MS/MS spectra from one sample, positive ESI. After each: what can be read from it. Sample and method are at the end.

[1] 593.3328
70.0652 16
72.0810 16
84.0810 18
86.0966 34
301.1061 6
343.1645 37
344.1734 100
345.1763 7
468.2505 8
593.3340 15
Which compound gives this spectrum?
C33H45N4O6+; most likely C33H44N4O6 as [M+H]+. No structure assigned. Class: Tetrapyrroles and derivatives. Confidence 0.71. RT = 4.4 min.
Chance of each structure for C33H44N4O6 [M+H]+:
CCC1=C(C)C(Cc2[nH]c(C=C3N=C(CC4NC(=O)C(C)C4CC)C(C)=C3CCC(=O)O)c(CCC(=O)O)c2C)NC1=O (in silico): 0.16
not listed: 0.84

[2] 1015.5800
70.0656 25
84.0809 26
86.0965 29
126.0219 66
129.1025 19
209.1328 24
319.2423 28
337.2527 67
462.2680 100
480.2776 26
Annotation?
By mass alone: 86.0965 C5H12N+, 84.0809 C5H10N+, 70.0656 C4H8N+. RT = 4.4 min

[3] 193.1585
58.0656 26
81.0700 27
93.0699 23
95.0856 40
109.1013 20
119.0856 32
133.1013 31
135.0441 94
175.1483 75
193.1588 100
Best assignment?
Precursor loses H2O to 175.1483. Composition C13H21O+; not identified further. Possibly formed in the source. Confidence 1.00. RT = 4.6 min

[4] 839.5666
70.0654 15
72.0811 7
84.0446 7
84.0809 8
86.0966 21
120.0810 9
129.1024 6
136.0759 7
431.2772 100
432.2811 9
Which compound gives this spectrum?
By mass alone: 120.0810 C8H10N+, 86.0966 C5H12N+, 70.0654 C4H8N+. RT = 5.1 min

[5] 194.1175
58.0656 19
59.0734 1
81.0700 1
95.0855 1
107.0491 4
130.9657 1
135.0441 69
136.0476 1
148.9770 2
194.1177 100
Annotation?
Precursor loses C3H9N to 135.0441. [M]+ of C11H16NO2; best candidate, uncertain: (4-carboxyphenyl)methyl-trimethylazanium, C[N+](C)(C)Cc1ccc(C(=O)O)cc1. Confidence 0.58. RT = 5.1 min.
Chance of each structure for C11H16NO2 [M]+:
(4-carboxyphenyl)methyl-trimethylazanium, C[N+](C)(C)Cc1ccc(C(=O)O)cc1: 0.58
(3-carboxyphenyl)methyl-trimethylazanium, C[N+](C)(C)Cc1cccc(C(=O)O)c1: 0.06
not listed: 0.36

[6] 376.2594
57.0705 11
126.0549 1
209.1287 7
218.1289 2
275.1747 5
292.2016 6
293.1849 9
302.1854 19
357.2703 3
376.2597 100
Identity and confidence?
Likely CC(C)(C)C(=O)Nc1cc(NC(=O)C(C)(C)C)cc(NC(=O)C(C)(C)C)c1 (C21H33N3O3, [M+H]+). Class: Benzene and substituted derivatives. Confidence 0.74. RT = 5.2 min.
Chance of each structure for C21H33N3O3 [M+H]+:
CC(C)(C)C(=O)Nc1cc(NC(=O)C(C)(C)C)cc(NC(=O)C(C)(C)C)c1: 0.74
not listed: 0.26

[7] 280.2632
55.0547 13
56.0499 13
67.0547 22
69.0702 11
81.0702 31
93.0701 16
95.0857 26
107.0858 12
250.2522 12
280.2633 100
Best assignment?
Precursor loses CH2O to 250.2522. Tentatively the lipid SPB 18:2;O2 (C18H35NO2, [M+H-H2O]+). Confidence 0.66. RT = 5.3 min

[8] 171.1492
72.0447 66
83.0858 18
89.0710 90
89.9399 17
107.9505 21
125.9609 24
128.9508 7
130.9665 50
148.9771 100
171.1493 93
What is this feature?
Ion formula probably C9H19N2O+. RT = 5.3 min

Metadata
Sample origin: Mus musculus
MS platform: Q Exactive
Preparation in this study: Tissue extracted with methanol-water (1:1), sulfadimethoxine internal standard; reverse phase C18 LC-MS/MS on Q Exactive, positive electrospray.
Material: duodenum
Extract: methanol-water (1:1)
Method: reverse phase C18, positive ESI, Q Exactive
Data set: ABX 3D Mouse Plates 1-16
